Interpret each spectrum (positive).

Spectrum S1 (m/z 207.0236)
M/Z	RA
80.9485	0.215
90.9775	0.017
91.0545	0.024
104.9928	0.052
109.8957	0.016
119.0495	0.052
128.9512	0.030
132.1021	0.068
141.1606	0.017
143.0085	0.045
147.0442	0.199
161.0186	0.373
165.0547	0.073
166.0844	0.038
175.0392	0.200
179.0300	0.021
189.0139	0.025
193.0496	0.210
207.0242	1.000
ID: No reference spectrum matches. Formula: undetermined. Mass differences fit CH2O2 to 161.0186, CH2O2 + H2O to 143.0085. RT = 0.6 min

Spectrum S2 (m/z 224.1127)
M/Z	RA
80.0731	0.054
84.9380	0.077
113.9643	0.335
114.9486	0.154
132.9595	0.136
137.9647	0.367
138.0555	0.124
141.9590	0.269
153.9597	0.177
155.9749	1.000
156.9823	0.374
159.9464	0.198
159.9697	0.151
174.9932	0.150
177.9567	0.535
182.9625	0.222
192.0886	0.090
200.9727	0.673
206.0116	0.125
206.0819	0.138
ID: The ion is C8H18NO6+. A better scan would help confirm this. Some main peaks are unassigned, so the spectrum may be mixed. RT = 0.8 min

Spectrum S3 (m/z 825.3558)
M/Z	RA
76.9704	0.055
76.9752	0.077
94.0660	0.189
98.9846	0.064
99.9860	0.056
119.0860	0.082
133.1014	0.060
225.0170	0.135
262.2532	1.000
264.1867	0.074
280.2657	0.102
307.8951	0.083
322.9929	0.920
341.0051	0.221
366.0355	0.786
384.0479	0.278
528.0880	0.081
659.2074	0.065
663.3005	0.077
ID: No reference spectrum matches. Formula: undetermined. RT = 4.5 min

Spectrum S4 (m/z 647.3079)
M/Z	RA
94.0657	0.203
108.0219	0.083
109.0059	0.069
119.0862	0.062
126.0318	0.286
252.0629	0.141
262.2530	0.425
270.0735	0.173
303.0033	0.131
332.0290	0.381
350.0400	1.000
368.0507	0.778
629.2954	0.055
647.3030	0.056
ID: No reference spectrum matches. Formula: undetermined. RT = 4.6 min

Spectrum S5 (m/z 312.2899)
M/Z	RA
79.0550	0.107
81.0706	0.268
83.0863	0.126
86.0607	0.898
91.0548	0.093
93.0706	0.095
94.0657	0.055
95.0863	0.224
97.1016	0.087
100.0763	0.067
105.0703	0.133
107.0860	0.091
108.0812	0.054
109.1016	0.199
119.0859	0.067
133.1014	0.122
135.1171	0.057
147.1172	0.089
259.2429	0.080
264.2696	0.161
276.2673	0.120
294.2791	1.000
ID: Tentatively the lipid SPB 19:2;O2 (C19H37NO2, [M+H]+). Confidence 0.86. RT = 4.7 min.
Fragment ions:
79.0550 C6H7+
81.0706 C6H9+
83.0863 C6H11+
86.0607 C4H8NO+
91.0548 C7H7+
93.0706 C7H9+
94.0657 C6H8N+
95.0863 C7H11+
97.1016 C7H13+
100.0763 C5H10NO+
105.0703 C8H9+
107.0860 C8H11+
108.0812 C7H10N+
109.1016 C8H13+
119.0859 C9H11+
133.1014 C10H13+
135.1171 C10H15+
147.1172 C11H15+
259.2429 C19H31+ (2 H2O + NH3 lost)
264.2696 C18H34N+ (CH4O2 lost)
294.2791 C19H36NO+ (H2O lost)

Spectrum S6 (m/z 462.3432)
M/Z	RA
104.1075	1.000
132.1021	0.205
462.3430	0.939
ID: Tentatively LDGCC 14:0, CCCCCCCCCCCCCC(=O)OCC(O)COC(OCC[N+](C)(C)C)C(=O)[O-] or a related isomer (C24H47NO7, [M+H]+). Confidence 0.63. RT = 5.0 min.
Candidates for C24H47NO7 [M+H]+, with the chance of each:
LDGCC 14:0, CCCCCCCCCCCCCC(=O)OCC(O)COC(OCC[N+](C)(C)C)C(=O)[O-]: 0.63
none of these: 0.37
Fragment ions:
104.1075 C5H14NO+
132.1021 C6H14NO2+
462.3430 C24H48NO7+ (precursor)

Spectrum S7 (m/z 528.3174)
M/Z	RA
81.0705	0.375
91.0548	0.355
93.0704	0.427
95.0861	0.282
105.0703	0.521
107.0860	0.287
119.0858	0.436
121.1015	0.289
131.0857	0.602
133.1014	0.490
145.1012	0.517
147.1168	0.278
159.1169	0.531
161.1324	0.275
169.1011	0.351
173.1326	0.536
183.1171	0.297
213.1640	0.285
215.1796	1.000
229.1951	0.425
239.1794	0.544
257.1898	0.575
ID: Best ion formula, uncertain: C27H46NO9+. Confidence 0.60. RT = 5.2 min.
Fragment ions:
81.0705 C6H9+
91.0548 C7H7+
93.0704 C7H9+
95.0861 C7H11+
105.0703 C8H9+
107.0860 C8H11+
119.0858 C9H11+
121.1015 C9H13+
131.0857 C10H11+
133.1014 C10H13+
145.1012 C11H13+
147.1168 C11H15+
159.1169 C12H15+
161.1324 C12H17+
169.1011 C13H13+
173.1326 C13H17+
183.1171 C14H15+
213.1640 C16H21+
215.1796 C16H23+
229.1951 C17H25+
239.1794 C18H23+

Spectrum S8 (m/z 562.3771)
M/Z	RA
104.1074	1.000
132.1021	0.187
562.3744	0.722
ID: Tentatively LDGCC 22:6, CCC=CCC=CCC=CCC=CCC=CCC=CCCC(=O)OCC(O)COC(OCC[N+](C)(C)C)C(=O)[O-] or a related isomer (C32H51NO7, [M+H]+). Confidence 0.66. RT = 5.3 min.
Candidates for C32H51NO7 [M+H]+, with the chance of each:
LDGCC 22:6, CCC=CCC=CCC=CCC=CCC=CCC=CCCC(=O)OCC(O)COC(OCC[N+](C)(C)C)C(=O)[O-]: 0.66
CCC=CCC=CCC=CCC=CCC=CCC=CCCC(=O)OC(CO)COC(OCC[N+](C)(C)C)C(=O)[O-] (in silico): 0.03
none of these: 0.31
Fragment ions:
104.1074 C5H14NO+
132.1021 C6H14NO2+
562.3744 C32H52NO7+ (precursor)

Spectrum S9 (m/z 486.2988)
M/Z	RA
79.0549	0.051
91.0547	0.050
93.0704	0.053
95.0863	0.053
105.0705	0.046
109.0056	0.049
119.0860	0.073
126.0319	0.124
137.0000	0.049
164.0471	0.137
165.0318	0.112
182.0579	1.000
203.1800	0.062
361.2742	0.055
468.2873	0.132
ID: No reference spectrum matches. Ranked ion formulas (unconfirmed): C25H45NO6P+ (100% of fragment height). If right, neutral C25H44NO6P, [M+H]+. Under C25H45NO6P+: fragment formulas: 468.2873 C25H43NO5P+, 361.2742 C23H37O3+, 203.1800 C15H23+, 182.0579 C5H13NO4P+, 165.0318 C5H10O4P+, 164.0471 C5H11NO3P+, 137.0000 C3H6O4P+, 126.0319 C2H9NO3P+, 119.0860 C9H11+, 109.0056 C2H6O3P+, 105.0705 C8H9+, 95.0863 C7H11+, 93.0704 C7H9+, 91.0547 C7H7+, 79.0549 C6H7+. RT = 5.5 min

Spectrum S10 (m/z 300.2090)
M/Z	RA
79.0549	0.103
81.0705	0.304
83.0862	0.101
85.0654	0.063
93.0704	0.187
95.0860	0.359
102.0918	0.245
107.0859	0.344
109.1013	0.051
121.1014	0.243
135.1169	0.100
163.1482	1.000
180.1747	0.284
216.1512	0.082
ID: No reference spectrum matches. Ranked ion formulas (unconfirmed): C16H31NO2P+ (98% of fragment height). If right, neutral C16H30NO2P, [M+H]+. RT = 7.0 min

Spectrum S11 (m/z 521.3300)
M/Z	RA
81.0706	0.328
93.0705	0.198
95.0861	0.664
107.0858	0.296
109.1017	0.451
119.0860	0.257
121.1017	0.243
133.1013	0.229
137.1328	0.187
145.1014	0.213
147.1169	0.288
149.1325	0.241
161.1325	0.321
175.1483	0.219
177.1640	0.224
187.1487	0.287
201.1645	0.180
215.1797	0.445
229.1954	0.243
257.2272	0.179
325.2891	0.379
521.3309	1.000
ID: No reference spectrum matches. Ranked ion formulas (unconfirmed): C30H49O5S+ (100% of fragment height). Under C30H49O5S+: assigned ions: 325.2891 C24H37+, 257.2272 C19H29+, 229.1954 C17H25+, 215.1797 C16H23+, 201.1645 C15H21+, 187.1487 C14H19+, 177.1640 C13H21+, 175.1483 C13H19+, 161.1325 C12H17+, 149.1325 C11H17+, 147.1169 C11H15+, 145.1014 C11H13+, 137.1328 C10H17+, 133.1013 C10H13+, 121.1017 C9H13+, 119.0860 C9H11+, 109.1017 C8H13+, 107.0858 C8H11+, 95.0861 C7H11+, 93.0705 C7H9+, 81.0706 C6H9+. RT = 8.8 min

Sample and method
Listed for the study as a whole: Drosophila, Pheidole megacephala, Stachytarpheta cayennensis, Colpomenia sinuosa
Acquired on: Q Exactive
Preparation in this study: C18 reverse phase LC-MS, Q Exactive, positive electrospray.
Material: insect
Extract: methanol-water (4:1)
Latitude and longitude as deposited: 21.64 N, 158.07 W
Method: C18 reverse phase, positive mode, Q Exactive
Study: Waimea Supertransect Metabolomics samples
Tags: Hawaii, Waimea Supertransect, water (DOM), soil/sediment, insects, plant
